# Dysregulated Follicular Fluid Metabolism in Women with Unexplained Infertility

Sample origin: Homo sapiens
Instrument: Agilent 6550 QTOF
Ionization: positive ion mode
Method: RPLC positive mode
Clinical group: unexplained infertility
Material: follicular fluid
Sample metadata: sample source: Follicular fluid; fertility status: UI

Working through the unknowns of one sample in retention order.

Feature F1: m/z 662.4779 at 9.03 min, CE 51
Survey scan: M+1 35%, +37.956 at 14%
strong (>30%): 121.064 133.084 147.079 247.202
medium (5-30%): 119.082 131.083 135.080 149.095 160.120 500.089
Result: Small ions: 149.095 C10H13O+, 135.080 C9H11O+.

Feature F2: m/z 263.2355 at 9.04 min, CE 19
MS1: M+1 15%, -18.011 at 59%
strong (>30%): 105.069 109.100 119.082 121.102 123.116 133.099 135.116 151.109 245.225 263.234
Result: Neutral losses: H2O to 245.225. Tentatively the lipid FA 18:2 (C18H32O2, [M+H-H2O]+). Estimated probability 0.69.

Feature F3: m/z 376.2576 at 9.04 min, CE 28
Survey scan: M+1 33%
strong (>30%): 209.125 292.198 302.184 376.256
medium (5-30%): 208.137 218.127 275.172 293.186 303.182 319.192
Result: Assigned ions: 302.184 C17H24N3O2+, 218.127 C12H16N3O+. Tentatively CC(C)(C)C(=O)Nc1cc(NC(=O)C(C)(C)C)cc(NC(=O)C(C)(C)C)c1 or a related isomer (C21H33N3O3, [M+H]+). Estimated probability 0.52.
Candidates for C21H33N3O3 [M+H]+, with the chance of each: CC(C)(C)C(=O)Nc1cc(NC(=O)C(C)(C)C)cc(NC(=O)C(C)(C)C)c1 (0.37); N-[3,5-bis(2-methylbutanoylamino)phenyl]-2-methylbutanamide, CCC(C)C(=O)Nc1cc(NC(=O)C(C)CC)cc(NC(=O)C(C)CC)c1 (0.04); not listed (0.59)

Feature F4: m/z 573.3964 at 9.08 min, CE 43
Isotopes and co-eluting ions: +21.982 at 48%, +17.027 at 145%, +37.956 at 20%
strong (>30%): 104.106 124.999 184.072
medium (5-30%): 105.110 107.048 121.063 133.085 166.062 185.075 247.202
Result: Small ions: 133.085 C6H13O3+, 104.106 C5H14NO+.

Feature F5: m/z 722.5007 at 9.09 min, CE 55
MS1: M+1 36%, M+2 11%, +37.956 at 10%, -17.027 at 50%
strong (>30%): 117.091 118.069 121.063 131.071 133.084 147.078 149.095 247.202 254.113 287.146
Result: No annotation.

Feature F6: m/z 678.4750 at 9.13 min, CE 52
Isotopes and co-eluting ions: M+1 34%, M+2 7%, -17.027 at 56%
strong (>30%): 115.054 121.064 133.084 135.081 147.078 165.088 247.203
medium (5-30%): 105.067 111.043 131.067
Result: Small ions: 115.054 C9H7+.

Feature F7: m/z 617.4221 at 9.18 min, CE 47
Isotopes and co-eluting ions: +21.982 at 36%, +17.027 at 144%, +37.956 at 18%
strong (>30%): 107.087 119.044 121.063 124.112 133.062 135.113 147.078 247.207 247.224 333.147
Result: Ion formula probably C33H61O10+. This ion alone may not settle the call. Some main peaks are unassigned, so the spectrum may be mixed.

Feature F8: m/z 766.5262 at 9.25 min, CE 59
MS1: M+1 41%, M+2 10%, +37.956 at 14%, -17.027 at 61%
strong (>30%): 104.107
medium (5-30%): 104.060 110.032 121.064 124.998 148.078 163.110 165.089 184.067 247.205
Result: Small ions: 121.064 C8H9O+, 104.107 C5H14NO+.

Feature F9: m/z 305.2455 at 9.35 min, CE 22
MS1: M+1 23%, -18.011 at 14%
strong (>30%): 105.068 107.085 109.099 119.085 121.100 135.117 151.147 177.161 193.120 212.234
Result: The ion is C20H33O2+.

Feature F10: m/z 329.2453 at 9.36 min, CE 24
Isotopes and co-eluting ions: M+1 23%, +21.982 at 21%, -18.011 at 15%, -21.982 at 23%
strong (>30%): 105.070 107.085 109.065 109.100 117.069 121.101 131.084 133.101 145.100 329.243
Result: Formula candidates: C22H33O2+ (67% of fragment height). Under C22H33O2+: fragment formulas: 121.101 C9H13+, 109.065 C7H9O+, 107.085 C8H11+.

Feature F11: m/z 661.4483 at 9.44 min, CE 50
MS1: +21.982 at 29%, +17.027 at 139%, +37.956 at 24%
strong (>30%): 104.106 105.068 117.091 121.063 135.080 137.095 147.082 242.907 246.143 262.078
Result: Small ions: 137.095 C9H13O+, 135.080 C9H11O+, 117.091 C6H13O2+, 104.106 C5H14NO+.

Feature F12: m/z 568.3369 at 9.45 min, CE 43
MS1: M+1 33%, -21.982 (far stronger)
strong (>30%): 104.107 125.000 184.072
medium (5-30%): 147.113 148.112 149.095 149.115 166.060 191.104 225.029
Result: Fragment formulas: 184.072 C5H15NO4P+, 125.000 C2H6O4P+, 104.107 C5H14NO+. Likely the lipid LPC 22:6 (C30H50NO7P, [M+H]+). Estimated probability 0.73.

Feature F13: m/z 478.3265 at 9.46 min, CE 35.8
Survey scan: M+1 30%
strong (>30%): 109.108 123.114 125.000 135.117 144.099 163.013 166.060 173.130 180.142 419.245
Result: The ion is C24H49NO6P+. A better scan would help confirm this.

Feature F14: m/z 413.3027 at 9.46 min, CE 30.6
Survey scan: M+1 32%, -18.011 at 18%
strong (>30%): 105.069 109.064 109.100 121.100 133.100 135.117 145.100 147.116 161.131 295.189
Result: Ion formula probably C27H41O3+. Estimated probability 0.87.
Candidates for C27H40O3 [M+H]+, with the chance of each: Calcipotriol, C=C1C(=CC=C2CCCC3(C)C2CCC3C(C)C=CC(O)C2CC2)CC(O)CC1O (0.12); C=C1C(=CC=C2CCCC3(C)C(C(C)CC=CC(C)(C)O)=CCC23)CC(O)CC1O (0.04); Valenciachrome, CC(C=CC=C(C)C1C=C2C(C)(C)CC(O)CC2(C)O1)=CC=CC=C(C)CCCO (0.03); COC(OC)C(C)=CC=CC=C(C)C=CC=C(C)C=CC1C(C)=CC(O)CC1(C)C (0.03); not listed (0.78)

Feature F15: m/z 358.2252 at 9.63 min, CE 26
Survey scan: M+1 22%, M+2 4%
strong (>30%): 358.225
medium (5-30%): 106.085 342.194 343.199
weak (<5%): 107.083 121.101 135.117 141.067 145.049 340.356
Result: Ion formula probably C24H28N3+. A better scan would help confirm this.

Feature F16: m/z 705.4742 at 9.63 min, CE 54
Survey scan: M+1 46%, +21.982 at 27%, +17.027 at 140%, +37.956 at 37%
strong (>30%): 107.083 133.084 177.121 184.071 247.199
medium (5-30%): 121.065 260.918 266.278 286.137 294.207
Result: Unknown.

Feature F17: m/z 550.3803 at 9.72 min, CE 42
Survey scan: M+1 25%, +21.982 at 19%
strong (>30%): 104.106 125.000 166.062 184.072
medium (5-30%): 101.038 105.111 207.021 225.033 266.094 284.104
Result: Small ions: 104.106 C5H14NO+, 101.038 C8H5+.

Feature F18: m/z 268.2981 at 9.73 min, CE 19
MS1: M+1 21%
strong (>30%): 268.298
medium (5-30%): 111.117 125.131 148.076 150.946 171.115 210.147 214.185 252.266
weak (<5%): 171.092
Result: Assigned ions: 125.131 C9H17+, 111.117 C8H15+. Ion formula probably C18H38N+.

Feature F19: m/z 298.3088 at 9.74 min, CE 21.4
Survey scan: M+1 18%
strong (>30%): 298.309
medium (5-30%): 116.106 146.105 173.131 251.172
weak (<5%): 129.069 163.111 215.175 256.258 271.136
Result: Ion formula probably C19H40NO+.

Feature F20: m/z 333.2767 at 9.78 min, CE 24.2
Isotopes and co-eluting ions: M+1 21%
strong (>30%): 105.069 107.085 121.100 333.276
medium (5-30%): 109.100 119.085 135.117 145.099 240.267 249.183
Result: Tentatively the lipid FA 22:4 (C22H36O2, [M+H]+). Estimated probability 0.57.

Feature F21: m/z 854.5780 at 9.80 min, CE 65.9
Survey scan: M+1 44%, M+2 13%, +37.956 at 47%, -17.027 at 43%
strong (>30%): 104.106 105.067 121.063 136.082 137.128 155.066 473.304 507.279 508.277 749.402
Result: Small ions: 104.106 C5H14NO+.

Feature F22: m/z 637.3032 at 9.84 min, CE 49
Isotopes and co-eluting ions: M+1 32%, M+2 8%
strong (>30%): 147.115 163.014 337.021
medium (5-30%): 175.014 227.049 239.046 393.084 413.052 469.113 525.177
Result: Ion formula probably C33H51O8P2+. Estimated probability 0.70.
Candidates for C33H50O8P2 [M+H]+, with the chance of each: CC(C)(C)c1ccc(OP2(=O)OCC3(CO2)COP(=O)(Oc2ccc(C(C)(C)C)cc2C(C)(C)C)OC3)c(C(C)(C)C)c1 (0.26); CC(C)(C)c1cccc(C(C)(C)C)c1OP1(=O)OCC2(CO1)COP(=O)(Oc1c(C(C)(C)C)cccc1C(C)(C)C)OC2 (in silico) (0.07); not listed (0.67)

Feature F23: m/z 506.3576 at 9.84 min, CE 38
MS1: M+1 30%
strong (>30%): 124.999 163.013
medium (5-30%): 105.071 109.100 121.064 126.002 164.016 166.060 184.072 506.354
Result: Tentatively the lipid LPC O-18:2 (C26H52NO6P, [M+H]+). A better scan would help confirm this. Estimated probability 0.56.

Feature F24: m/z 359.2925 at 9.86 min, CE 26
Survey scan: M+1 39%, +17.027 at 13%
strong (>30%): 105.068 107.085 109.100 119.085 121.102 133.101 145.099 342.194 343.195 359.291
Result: Tentatively the lipid FA 24:5 (C24H38O2, [M+H]+). A better scan would help confirm this. Estimated probability 0.68.

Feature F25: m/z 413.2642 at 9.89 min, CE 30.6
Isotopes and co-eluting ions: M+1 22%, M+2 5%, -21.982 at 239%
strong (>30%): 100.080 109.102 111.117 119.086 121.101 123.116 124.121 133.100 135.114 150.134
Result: Ion formula probably C24H38NaO4+. A better scan would help confirm this.

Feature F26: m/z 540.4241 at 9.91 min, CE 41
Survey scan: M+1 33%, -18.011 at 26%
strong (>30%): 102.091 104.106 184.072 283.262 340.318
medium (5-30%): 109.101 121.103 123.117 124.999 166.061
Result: Small ions: 123.117 C9H15+, 109.101 C8H13+, 104.106 C5H14NO+, 102.091 C5H12NO+.

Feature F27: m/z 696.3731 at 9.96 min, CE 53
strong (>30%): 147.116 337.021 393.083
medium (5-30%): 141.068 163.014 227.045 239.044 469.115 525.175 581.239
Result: Small ions: 147.116 C11H15+.

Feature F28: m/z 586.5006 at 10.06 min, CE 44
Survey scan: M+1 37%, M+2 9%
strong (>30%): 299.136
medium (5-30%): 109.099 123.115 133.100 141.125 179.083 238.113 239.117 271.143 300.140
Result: Small ions: 133.100 C10H13+.

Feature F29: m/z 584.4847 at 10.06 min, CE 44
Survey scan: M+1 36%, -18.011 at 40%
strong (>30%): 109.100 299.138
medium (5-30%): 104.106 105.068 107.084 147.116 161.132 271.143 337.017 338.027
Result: Small ions: 161.132 C12H17+, 147.116 C11H15+, 109.100 C8H13+, 104.106 C5H14NO+.

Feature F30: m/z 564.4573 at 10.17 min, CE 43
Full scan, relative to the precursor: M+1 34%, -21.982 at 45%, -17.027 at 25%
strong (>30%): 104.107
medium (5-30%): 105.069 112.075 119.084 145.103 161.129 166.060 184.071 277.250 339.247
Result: Small ions: 105.069 C8H9+, 104.107 C5H14NO+.
